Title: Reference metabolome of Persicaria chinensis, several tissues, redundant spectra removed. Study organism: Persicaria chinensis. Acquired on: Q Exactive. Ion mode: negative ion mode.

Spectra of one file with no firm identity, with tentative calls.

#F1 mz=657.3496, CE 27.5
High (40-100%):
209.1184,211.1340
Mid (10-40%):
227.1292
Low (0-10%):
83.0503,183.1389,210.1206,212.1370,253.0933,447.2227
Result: C33H53O13-; most likely C33H54O13 as [M-H]-. No structure assigned.
Peak assignments: 253.0933: C9H17O8- | 227.1292: C12H19O4- | 211.1340: C12H19O3- | 209.1184: C12H17O3- | 183.1389: C11H19O2-

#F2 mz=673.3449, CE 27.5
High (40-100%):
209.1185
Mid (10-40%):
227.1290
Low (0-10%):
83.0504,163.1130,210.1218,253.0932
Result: Best ion formula, uncertain: C33H53O14-.
Peak assignments: 253.0932: C9H17O8- | 227.1290: C12H19O4- | 209.1185: C12H17O3- | 83.0504: C5H7O-

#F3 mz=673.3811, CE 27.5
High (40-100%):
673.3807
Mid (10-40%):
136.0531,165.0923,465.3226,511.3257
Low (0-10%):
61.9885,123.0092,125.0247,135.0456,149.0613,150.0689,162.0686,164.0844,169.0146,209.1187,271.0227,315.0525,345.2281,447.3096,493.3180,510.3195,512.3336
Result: Best ion formula, uncertain: C34H57O13-.
Peak assignments: 673.3807: C34H57O13- precursor | 493.3180: C28H45O7- | 465.3226: C27H45O6- | 345.2281: C18H33O6- | 315.0525: C16H11O7- | 209.1187: C12H17O3- | 169.0146: C7H5O5- | 165.0923: C10H13O2- | 150.0689: C9H10O2-• | 149.0613: C9H9O2- | 136.0531: C8H8O2-• | 135.0456: C8H7O2- | 125.0247: C6H5O3-

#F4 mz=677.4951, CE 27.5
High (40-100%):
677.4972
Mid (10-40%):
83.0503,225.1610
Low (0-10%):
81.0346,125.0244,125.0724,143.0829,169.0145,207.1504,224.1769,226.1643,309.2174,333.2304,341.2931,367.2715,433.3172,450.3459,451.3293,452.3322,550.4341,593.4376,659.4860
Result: Best ion formula, uncertain: C36H65N6O6-.
Peak assignments: 677.4972: C36H65N6O6- precursor | 659.4860: C36H63N6O5- (H2O lost) | 550.4341: C30H56N5O4- | 451.3293: C24H43N4O4- | 450.3459: C24H44N5O3- | 367.2715: C19H35N4O3- | 341.2931: C18H37N4O2- | 333.2304: C18H29N4O2- | 225.1610: C12H21N2O2- | 224.1769: C12H22N3O- | 207.1504: C12H19N2O- | 125.0724: C6H9N2O- | 125.0244: C6H5O3- | 83.0503: C5H7O- | 81.0346: C5H5O-

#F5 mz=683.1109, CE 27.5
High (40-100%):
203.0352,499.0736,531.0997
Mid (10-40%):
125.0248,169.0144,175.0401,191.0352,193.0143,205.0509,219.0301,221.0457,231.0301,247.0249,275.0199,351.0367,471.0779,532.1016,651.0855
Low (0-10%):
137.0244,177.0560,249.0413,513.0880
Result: [M-H]- of C28H28O20; a weak lead is COC(=O)C1OC(=O)c2cc(O)c(O)c(O)c2C1C(CC(=O)OCC1OC(OC(=O)c2cc(O)c(O)c(O)c2)C(O)C(O)C1O)C(=O)O or something close to it. Class: Saccharolipids.
Peak assignments: 651.0855: C27H23O19- (CH4O lost) | 531.0997: C21H23O16- | 513.0880: C21H21O15- | 499.0736: C20H19O15- | 471.0779: C19H19O14- | 351.0367: C15H11O10- | 275.0199: C13H7O7- | 249.0413: C12H9O6- | 247.0249: C12H7O6- | 231.0301: C12H7O5- | 221.0457: C11H9O5- | 219.0301: C11H7O5- | 205.0509: C11H9O4- | 203.0352: C11H7O4- | 193.0143: C9H5O5- | 191.0352: C10H7O4- | 177.0560: C10H9O3- | 175.0401: C10H7O3- | 169.0144: C7H5O5- | 137.0244: C7H5O3- | 125.0248: C6H5O3-

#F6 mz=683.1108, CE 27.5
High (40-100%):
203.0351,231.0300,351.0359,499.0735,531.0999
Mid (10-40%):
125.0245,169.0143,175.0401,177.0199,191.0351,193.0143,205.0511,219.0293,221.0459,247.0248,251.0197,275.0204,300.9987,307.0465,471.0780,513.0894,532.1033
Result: [M-H]- of C28H28O20; a weak lead is COC(=O)C1OC(=O)c2cc(O)c(O)c(O)c2C1C(CC(=O)OCC1OC(OC(=O)c2cc(O)c(O)c(O)c2)C(O)C(O)C1O)C(=O)O or something close to it.
Peak assignments: 531.0999: C21H23O16- | 513.0894: C21H21O15- | 499.0735: C20H19O15- | 471.0780: C19H19O14- | 351.0359: C15H11O10- | 307.0465: C14H11O8- | 275.0204: C13H7O7- | 251.0197: C11H7O7- | 247.0248: C12H7O6- | 231.0300: C12H7O5- | 221.0459: C11H9O5- | 219.0293: C11H7O5- | 205.0511: C11H9O4- | 203.0351: C11H7O4- | 193.0143: C9H5O5- | 191.0351: C10H7O4- | 177.0199: C9H5O4- | 175.0401: C10H7O3- | 169.0143: C7H5O5- | 125.0245: C6H5O3-

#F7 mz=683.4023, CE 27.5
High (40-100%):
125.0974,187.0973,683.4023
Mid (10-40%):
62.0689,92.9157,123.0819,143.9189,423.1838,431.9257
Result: Best ion formula, uncertain: C36H59O12-.
Peak assignments: 683.4023: C36H59O12- precursor | 187.0973: C9H15O4- | 125.0974: C8H13O- | 123.0819: C8H11O-
Ranked candidates for C35H58O10 [M+HCOO]-: CCCCCCC1C(=O)OC(C)C(O)C=CC=CC=CC=CC=C(C)C(O)CC(O)CC(O)CC(O)CC(O)CC(O)CC1O: 0.30 | not listed: 0.70

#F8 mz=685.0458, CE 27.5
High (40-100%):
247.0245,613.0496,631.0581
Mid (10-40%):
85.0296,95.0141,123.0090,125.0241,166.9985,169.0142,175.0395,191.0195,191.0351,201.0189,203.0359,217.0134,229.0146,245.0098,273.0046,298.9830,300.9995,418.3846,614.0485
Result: C27H22ClO19-; most likely C27H22O19 as [M+Cl]-. No structure assigned.
Peak assignments: 631.0581: C27H19O18- (H3ClO lost) | 613.0496: C27H17O17- (H5ClO2 lost) | 247.0245: C12H7O6- | 203.0359: C11H7O4- | 191.0351: C10H7O4- | 191.0195: C6H7O7- | 175.0395: C10H7O3- | 169.0142: C7H5O5- | 125.0241: C6H5O3- | 95.0141: C5H3O2- | 85.0296: C4H5O2-

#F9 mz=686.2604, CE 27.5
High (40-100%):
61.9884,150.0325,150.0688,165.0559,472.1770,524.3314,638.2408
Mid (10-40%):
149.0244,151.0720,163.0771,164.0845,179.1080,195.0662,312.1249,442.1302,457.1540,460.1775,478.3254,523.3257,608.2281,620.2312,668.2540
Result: Candidate ion formulas, none certain: C38H40NO11- (83% of fragment height). If C38H40NO11-: fragments: 638.2408 C37H36NO9-, 620.2312 C37H34NO8-, 608.2281 C36H34NO8-, 472.1770 C28H26NO6-, 460.1775 C27H26NO6-, 442.1302 C26H20NO6-, 312.1249 C18H18NO4-, 195.0662 C10H11O4-, 179.1080 C11H15O2-, 165.0559 C9H9O3-, 163.0771 C10H11O2-, 149.0244 C8H5O3-. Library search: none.

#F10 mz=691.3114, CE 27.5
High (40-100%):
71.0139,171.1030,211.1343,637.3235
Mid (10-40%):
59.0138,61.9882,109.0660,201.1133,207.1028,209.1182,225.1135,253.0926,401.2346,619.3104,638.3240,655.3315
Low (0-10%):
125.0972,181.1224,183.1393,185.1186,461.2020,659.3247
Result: Small ions: 171.1030 C9H15O3-, 125.0972 C8H13O-, 109.0660 C7H9O-, 71.0139 C3H3O2-, 59.0138 C2H3O2-. No confident formula. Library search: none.

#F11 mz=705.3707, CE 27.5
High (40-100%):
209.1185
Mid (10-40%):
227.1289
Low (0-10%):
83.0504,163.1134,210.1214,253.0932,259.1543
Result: Best ion formula, uncertain: C34H57O15-.
Peak assignments: 253.0932: C9H17O8- | 227.1289: C12H19O4- | 209.1185: C12H17O3- | 83.0504: C5H7O-

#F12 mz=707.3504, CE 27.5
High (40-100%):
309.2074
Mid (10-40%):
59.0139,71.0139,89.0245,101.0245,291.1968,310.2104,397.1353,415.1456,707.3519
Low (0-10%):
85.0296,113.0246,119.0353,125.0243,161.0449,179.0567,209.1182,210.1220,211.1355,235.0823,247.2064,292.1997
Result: Best ion formula, uncertain: C33H55O16-.
Peak assignments: 707.3519: C33H55O16- precursor | 415.1456: C15H27O13- | 397.1353: C15H25O12- | 309.2074: C18H29O4- | 291.1968: C18H27O3- | 209.1182: C12H17O3- | 119.0353: C4H7O4- | 113.0246: C5H5O3- | 101.0245: C4H5O3- | 89.0245: C3H5O3- | 71.0139: C3H3O2- | 59.0139: C2H3O2-

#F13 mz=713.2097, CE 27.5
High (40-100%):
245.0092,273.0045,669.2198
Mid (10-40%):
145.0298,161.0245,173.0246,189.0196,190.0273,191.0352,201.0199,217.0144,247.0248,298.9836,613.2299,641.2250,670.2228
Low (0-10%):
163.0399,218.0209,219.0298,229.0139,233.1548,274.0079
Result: Best ion formula, uncertain: C35H37O16-.
Peak assignments: 669.2198: C34H37O14- (CO2 lost) | 641.2250: C33H37O13- (C2O3 lost) | 613.2299: C32H37O12- (C3O4 lost) | 247.0248: C12H7O6- | 233.1548: C15H21O2- | 219.0298: C11H7O5- | 191.0352: C10H7O4- | 190.0273: C10H6O4-• | 163.0399: C9H7O3- | 161.0245: C9H5O3- | 145.0298: C9H5O2-

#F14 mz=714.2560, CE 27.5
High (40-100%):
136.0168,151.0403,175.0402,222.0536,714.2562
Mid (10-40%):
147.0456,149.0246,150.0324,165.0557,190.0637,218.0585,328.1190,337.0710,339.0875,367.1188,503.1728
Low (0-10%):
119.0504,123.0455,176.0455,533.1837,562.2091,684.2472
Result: Candidate ion formulas, none certain: C39H40NO12- (93% of fragment height). Top candidate: [M-H]- of C39H41NO12. If C39H40NO12-: peaks explained: 684.2472 C38H38NO11-, 562.2091 C31H32NO9-, 533.1837 C30H29O9-, 503.1728 C29H27O8-, 367.1188 C21H19O6-, 339.0875 C19H15O6-, 328.1190 C18H18NO5-, 175.0402 C10H7O3-, 165.0557 C9H9O3-, 151.0403 C8H7O3-, 149.0246 C8H5O3-, 147.0456 C9H7O2-, 123.0455 C7H7O2-, 119.0504 C8H7O-. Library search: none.

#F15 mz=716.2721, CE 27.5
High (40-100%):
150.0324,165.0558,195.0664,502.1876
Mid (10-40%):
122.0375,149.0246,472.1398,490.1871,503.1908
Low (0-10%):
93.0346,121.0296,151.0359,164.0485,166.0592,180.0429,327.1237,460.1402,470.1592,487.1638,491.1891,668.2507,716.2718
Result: Candidate ion formulas, none certain: C39H42NO12- (91% of fragment height). Top candidate: [M-H]- of C39H43NO12. If C39H42NO12-: fragments: 668.2507 C38H38NO10-, 502.1876 C29H28NO7-, 490.1871 C28H28NO7-, 472.1398 C27H22NO7-, 460.1402 C26H22NO7-, 327.1237 C19H19O5-, 195.0664 C10H11O4-, 165.0558 C9H9O3-, 149.0246 C8H5O3-, 121.0296 C7H5O2-, 93.0346 C6H5O-. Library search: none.
